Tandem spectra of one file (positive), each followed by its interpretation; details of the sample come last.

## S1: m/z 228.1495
81.070[7] <C6H9+>; 83.049[5]; 83.086[4] <C6H11+>; 84.081[5] <C5H10N+>; 93.070[2] <C7H9+>; 95.086[12] <C7H11+>; 96.089[2]; 97.101[3] <C7H13+>; 108.088[2]; 109.101[7] <C8H13+>; 121.102[2] <C9H13+>; 122.105[3]; 129.070[5] <C10H9+ loss of C4H9N3>; 133.101[3] <C10H13+ loss of C4H5N3>; 136.120[2]; 147.117[2] <C11H15+ loss of C3H3N3>; 149.096[2]; 151.149[3]; 171.105[2] <C12H13N+•>; 175.148[5]; 178.167[4]; 183.174[3]; 184.112[7] <C13H14N+ loss of CH4N2>; 193.159[2]; 210.222[5]; 211.097[4]; 211.123[2] <C14H15N2+ loss of NH3>; 228.150[100] <C14H18N3+ (precursor)>.
Result: Best ion formula, uncertain: C14H18N3+. Observed at 480 s.

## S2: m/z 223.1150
85.029[2]; 93.070[2]; 107.085[4] <C8H11+>; 109.101[18] <C8H13+>; 119.086[4] <C9H11+>; 121.101[3] <C9H13+>; 135.117[3] <C10H15+ loss of C3H4OS>; 145.101[3] <C11H13+ loss of C2H6OS>; 148.034[2]; 149.023[15]; 149.042[10] <C9H9S+ loss of C4H10O>; 151.058[8] <C9H11S+ loss of C4H8O>; 157.101[5] <C12H13+ loss of CH6OS>; 159.117[3] <C12H15+ loss of CH4OS>; 162.050[6]; 163.058[54] <C10H11S+ loss of C3H8O>; 163.112[5] <C11H15O+ loss of C2H4S>; 167.070[2]; 172.125[26] <C13H16+•>; 173.133[3] <C13H17+ loss of H2OS>; 176.066[14] <C11H12S+•>; 177.073[65] <C11H13S+ loss of C2H6O>; 177.127[4] <C12H17O+ loss of CH2S>; 190.081[4]; 205.104[13] <C13H17S+ loss of H2O>; 205.123[4]; 206.112[6]; 223.115[100] <C13H19OS+ (precursor)>.
Result: Likely formula C13H18OS ([M+H]+, ion C13H19OS+). Observed at 480 s.

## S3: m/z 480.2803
83.049[83] <C5H7O+>; 87.044[81] <C4H7O2+>; 99.044[9] <C5H7O2+>; 101.060[32] <C5H9O2+>; 105.055[16] <C4H9O3+>; 107.085[8] <C8H11+>; 115.075[88] <C6H11O2+>; 121.101[9] <C9H13+>; 129.018[15] <C5H5O4+>; 135.080[8] <C9H11O+>; 155.070[100] <C8H11O3+>; 157.013[15] <C6H5O5+>; 169.086[27] <C9H13O3+>; 173.081[39] <C8H13O4+>; 185.081[10] <C9H13O4+>; 187.096[7] <C9H15O4+>; 191.091[21] <C8H15O5+>; 241.106[8]; 259.118[43] <C12H19O6+>; 273.134[9] <C13H21O6+>; 277.128[19] <C12H21O7+>; 285.133[15]; 345.154[10]; 381.204[7]; 399.220[7]; 427.209[10]; 445.225[16]; 463.245[7].
Result: Likely formula C22H38O10 ([M+NH4]+, ion C22H42NO10+). Observed at 481 s.

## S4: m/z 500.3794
81.070[8] <C6H9+>; 85.028[14] <C4H5O2+>; 89.060[9] <C4H9O2+>; 95.049[8] <C6H7O+>; 95.086[9] <C7H11+>; 97.065[7] <C6H9O+>; 99.044[8] <C5H7O2+>; 99.081[9] <C6H11O+>; 105.070[7] <C8H9+>; 107.086[8] <C8H11+>; 109.065[9] <C7H9O+>; 109.101[7] <C8H13+>; 115.075[24] <C6H11O2+>; 117.091[100] <C6H13O2+>; 121.102[10] <C9H13+>; 123.081[7] <C8H11O+>; 127.039[7] <C6H7O3+>; 133.101[6] <C10H13+>; 135.080[10] <C9H11O+>; 145.050[8] <C6H9O4+>; 149.097[7] <C10H13O+>; 163.076[7] <C10H11O2+>; 175.133[44] <C9H19O3+>; 183.139[12] <C11H19O2+>; 233.175[18] <C12H25O4+>; 302.159[8]; 311.258[13]; 482.240[9].
Result: Likely PPG (8), CC(O)COC(C)COC(C)COC(C)COC(C)COC(C)COC(C)COC(C)CO or a close isomer (C24H50O9, [M+NH4]+). Class: Organooxygen compounds. Observed at 483 s.
Ranked candidates for C24H50O9 [M+NH4]+: PPG (8), CC(O)COC(C)COC(C)COC(C)COC(C)COC(C)COC(C)COC(C)CO (21%) | something else (79%)

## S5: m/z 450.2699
79.054[3]; 81.070[3]; 83.086[6] <C6H11+>; 93.070[3]; 97.101[28] <C7H13+>; 107.086[8] <C8H11+>; 125.096[39] <C8H13O+>; 135.081[5] <C9H11O+>; 153.091[5] <C9H13O2+>; 171.102[16] <C9H15O3+>; 189.112[36] <C9H17O4+>; 227.128[100] <C12H19O4+>; 245.139[44] <C12H21O5+>; 397.224[18]; 415.233[62] <C21H35O8+ loss of H2O + NH3>.
Result: Best ion formula, uncertain: C21H40NO9+. Observed at 485 s.

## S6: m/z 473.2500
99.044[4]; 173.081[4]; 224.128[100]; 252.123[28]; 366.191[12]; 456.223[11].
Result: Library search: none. Candidate ion formulas, none certain: C22H37N2O9+ (97% of fragment height); C23H41N2O4S2+ (94% of fragment height). If C22H37N2O9+: assigned ions: 456.223 C22H34NO9+, 366.191 C19H28NO6+, 252.123 C13H18NO4+, 224.128 C12H18NO3+, 99.044 C5H7O2+. Mass differences fit NH3 to 456.223. Observed at 487 s.

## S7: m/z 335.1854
81.070[35] <C6H9+>; 95.086[50] <C7H11+>; 105.070[30] <C8H9+>; 107.086[36] <C8H11+>; 109.101[31] <C8H13+>; 119.086[40] <C9H11+>; 121.101[31] <C9H13+>; 133.101[36] <C10H13+>; 145.101[48] <C11H13+>; 157.101[36] <C12H13+>; 159.117[47] <C12H15+>; 171.117[45] <C13H15+>; 173.096[40] <C12H13O+>; 173.133[42] <C13H17+>; 187.112[37] <C13H15O+>; 211.148[41] <C16H19+>; 215.107[44] <C14H15O2+>; 222.157[38]; 229.159[40] <C16H21O+>; 243.138[32] <C16H19O2+ loss of C3H8O3>; 257.154[67] <C17H21O2+ loss of C2H6O3>; 271.169[31] <C18H23O2+ loss of CH2O2 + H2O>; 275.164[38] <C17H23O3+ loss of C2H4O2>; 293.175[32] <C17H25O4+ loss of C2H2O>; 299.201[43]; 317.175[53] <C19H25O4+ loss of H2O>; 317.212[92]; 335.184[100] <C19H27O5+ (precursor)>.
Result: Composition C19H27O5+; not identified further. Observed at 488 s.

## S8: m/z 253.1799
81.070[19] <C6H9+>; 85.065[21] <C5H9O+>; 93.070[20] <C7H9+>; 95.086[27] <C7H11+>; 97.029[23] <C5H5O2+>; 105.070[22] <C8H9+>; 107.086[25] <C8H11+>; 109.101[18] <C8H13+>; 113.000[20]; 119.086[28] <C9H11+>; 121.101[22] <C9H13+>; 123.080[37] <C8H11O+>; 133.101[23] <C10H13+>; 147.117[18] <C11H15+>; 151.075[56] <C9H11O2+>; 159.117[27] <C12H15+ loss of C3H10O3>; 173.133[17] <C13H17+ loss of C2H8O3>; 175.112[20] <C12H15O+ loss of C3H10O2>; 177.127[28] <C12H17O+ loss of C3H8O2>; 180.029[100]; 192.146[20]; 193.159[18] <C13H21O+ loss of C2H4O2>; 207.138[20] <C13H19O2+ loss of C2H6O>; 211.052[20]; 221.154[71] <C14H21O2+ loss of CH4O>; 235.132[22]; 235.169[28] <C15H23O2+ loss of H2O>; 253.180[44] <C15H25O3+ (precursor)>.
Result: Likely formula C15H24O3 ([M+H]+, ion C15H25O3+). Observed at 490 s.

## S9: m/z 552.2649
87.044[41] <C4H7O2+>; 105.055[7] <C4H9O3+>; 155.070[100] <C8H11O3+>; 173.081[22] <C8H13O4+>; 191.091[12] <C8H15O5+>; 241.107[11] <C12H17O5+>; 259.118[29] <C12H19O6+>; 277.128[9] <C12H21O7+>; 345.155[13] <C16H25O8+>; 363.165[6] <C16H27O9+>.
Result: [M+NH4]+ of C24H38O13, probably CC(O)CC(=O)OC(C)CC(=O)OC(C)CC(=O)OC(C)CC(=O)OC(C)CC(=O)OC(C)CC(=O)O. Class: Carboxylic acids and derivatives. Observed at 493 s.
Ranked candidates for C24H38O13 [M+NH4]+: CC(O)CC(=O)OC(C)CC(=O)OC(C)CC(=O)OC(C)CC(=O)OC(C)CC(=O)OC(C)CC(=O)O (76%) | something else (24%)

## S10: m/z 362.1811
87.044[18] <C4H7O2+>; 155.070[100] <C8H11O3+>; 173.081[11] <C8H13O4+>; 241.107[10] <C12H17O5+>; 259.118[18] <C12H19O6+>; 345.155[24] <C16H25O8+ loss of NH3>.
Result: Tentatively CC1CC(=O)OC(C)CC(=O)OC(C)CC(=O)OC(C)CC(=O)O1 (C16H24O8, [M+NH4]+). Observed at 495 s.
Ranked candidates for C16H24O8 [M+NH4]+: CC1CC(=O)OC(C)CC(=O)OC(C)CC(=O)OC(C)CC(=O)O1 (60%) | something else (40%)

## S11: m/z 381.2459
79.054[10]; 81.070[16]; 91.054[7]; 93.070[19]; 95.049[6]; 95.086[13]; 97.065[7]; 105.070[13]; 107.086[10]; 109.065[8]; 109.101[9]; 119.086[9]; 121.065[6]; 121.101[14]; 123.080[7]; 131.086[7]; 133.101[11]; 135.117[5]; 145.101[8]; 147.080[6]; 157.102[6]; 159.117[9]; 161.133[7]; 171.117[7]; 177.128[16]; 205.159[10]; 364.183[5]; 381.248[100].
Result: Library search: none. Candidate ion formulas, none certain: C22H37O3S+ (100% of fragment height). If C22H37O3S+: assigned ions: 205.159 C14H21O+, 177.128 C12H17O+, 171.117 C13H15+, 161.133 C12H17+, 159.117 C12H15+, 157.102 C12H13+, 147.080 C10H11O+, 145.101 C11H13+, 135.117 C10H15+, 133.101 C10H13+, 131.086 C10H11+, 123.080 C8H11O+, 121.101 C9H13+, 121.065 C8H9O+, 119.086 C9H11+, 109.101 C8H13+, 109.065 C7H9O+, 107.086 C8H11+, 105.070 C8H9+, 97.065 C6H9O+, 95.086 C7H11+, 95.049 C6H7O+, 93.070 C7H9+, 91.054 C7H7+, 81.070 C6H9+, 79.054 C6H7+. Observed at 499 s.

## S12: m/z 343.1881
81.070[11] <C6H9+>; 83.086[9] <C6H11+>; 93.070[11] <C7H9+>; 95.086[24] <C7H11+>; 98.984[10] <H4O4P+>; 105.070[6] <C8H9+>; 107.086[12] <C8H11+>; 109.065[8] <C7H9O+>; 109.101[8] <C8H13+>; 113.096[100] <C7H13O+>; 119.086[9] <C9H11+>; 121.101[7] <C9H13+>; 123.080[8] <C8H11O+>; 133.101[11] <C10H13+>; 135.080[7] <C9H11O+>; 135.117[8] <C10H15+>; 137.096[7] <C9H13O+>; 143.011[9] <C2H8O5P+>; 145.101[6] <C11H13+>; 159.117[6] <C12H15+>; 161.096[7] <C11H13O+>; 173.097[6] <C12H13O+>; 179.106[11] <C11H15O2+>; 197.117[37] <C11H17O3+>; 243.100[13] <C8H20O6P+>; 325.185[8]; 325.214[8]; 343.190[25] <C14H32O7P+ (precursor)>.
Result: Best ion formula, uncertain: C14H32O7P+. Observed at 502 s.

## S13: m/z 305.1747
81.070[19] <C6H9+>; 95.086[21] <C7H11+>; 107.086[25] <C8H11+>; 119.086[25] <C9H11+>; 121.101[17] <C9H13+>; 123.081[21] <C8H11O+>; 133.101[25] <C10H13+>; 145.101[23] <C11H13+>; 147.044[34] <C9H7O2+>; 148.047[34]; 157.101[22] <C12H13+>; 159.117[31] <C12H15+>; 171.117[24] <C13H15+>; 185.132[20] <C14H17+>; 189.128[25] <C13H17O+>; 199.149[20] <C15H19+>; 203.107[18] <C13H15O2+>; 224.115[49]; 227.143[21] <C16H19O+ loss of C2H6O3>; 241.158[21] <C17H21O+ loss of CH2O2 + H2O>; 242.126[32]; 245.154[28] <C16H21O2+ loss of C2H4O2>; 259.170[34] <C17H23O2+ loss of CH2O2>; 269.155[20]; 287.165[52]; 287.201[19]; 288.132[69]; 305.175[100] <C18H25O4+ (precursor)>.
Result: Best ion formula, uncertain: C18H25O4+. Observed at 505 s.

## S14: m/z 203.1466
77.006[19] <C2H5OS+>; 81.070[3] <C6H9+>; 83.086[10] <C6H11+>; 85.101[4] <C6H13+>; 87.026[2] <C4H7S+>; 91.021[3] <C3H7OS+>; 95.086[6] <C7H11+>; 97.101[15] <C7H13+>; 101.042[3] <C5H9S+>; 105.037[2] <C4H9OS+ loss of C7H14>; 105.070[1]; 109.101[3] <C8H13+ loss of C3H10OS>; 111.117[3] <C8H15+ loss of C3H8OS>; 115.058[3] <C6H11S+ loss of C5H12O>; 119.053[3] <C5H11OS+ loss of C6H12>; 119.086[1]; 129.073[2] <C7H13S+ loss of C4H10O>; 133.068[2] <C6H13OS+ loss of C5H10>; 133.101[1]; 143.086[1]; 147.083[1]; 157.101[2]; 159.117[1]; 161.097[1]; 175.112[1]; 185.096[1]; 185.133[1]; 203.147[100] <C11H23OS+ (precursor)>.
Result: Likely formula C11H22OS ([M+H]+, ion C11H23OS+). Observed at 509 s.

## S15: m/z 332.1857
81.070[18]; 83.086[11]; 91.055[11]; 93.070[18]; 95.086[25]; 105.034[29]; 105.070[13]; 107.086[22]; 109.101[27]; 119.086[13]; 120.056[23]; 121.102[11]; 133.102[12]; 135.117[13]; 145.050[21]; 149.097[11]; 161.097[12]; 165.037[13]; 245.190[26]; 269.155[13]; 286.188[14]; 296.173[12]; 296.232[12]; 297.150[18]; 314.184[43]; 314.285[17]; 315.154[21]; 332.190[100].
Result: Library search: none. Formula: undetermined. Mass differences fit H2O + NH3 to 297.150. Low-mass fragments fit 149.097 C10H13O+, 145.050 C6H9O4+, 135.117 C10H15+, 120.056 C6H6N3+, 109.101 C8H13+, 107.086 C8H11+, 105.070 C8H9+, 95.086 C7H11+, 93.070 C7H9+, 91.055 C7H7+, 83.086 C6H11+. Often a marker: 91.055 (benzyl or tropylium); isomers are possible. Observed at 510 s.

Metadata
Source given for the study: environmental samples
Acquired on: Q Exactive
Study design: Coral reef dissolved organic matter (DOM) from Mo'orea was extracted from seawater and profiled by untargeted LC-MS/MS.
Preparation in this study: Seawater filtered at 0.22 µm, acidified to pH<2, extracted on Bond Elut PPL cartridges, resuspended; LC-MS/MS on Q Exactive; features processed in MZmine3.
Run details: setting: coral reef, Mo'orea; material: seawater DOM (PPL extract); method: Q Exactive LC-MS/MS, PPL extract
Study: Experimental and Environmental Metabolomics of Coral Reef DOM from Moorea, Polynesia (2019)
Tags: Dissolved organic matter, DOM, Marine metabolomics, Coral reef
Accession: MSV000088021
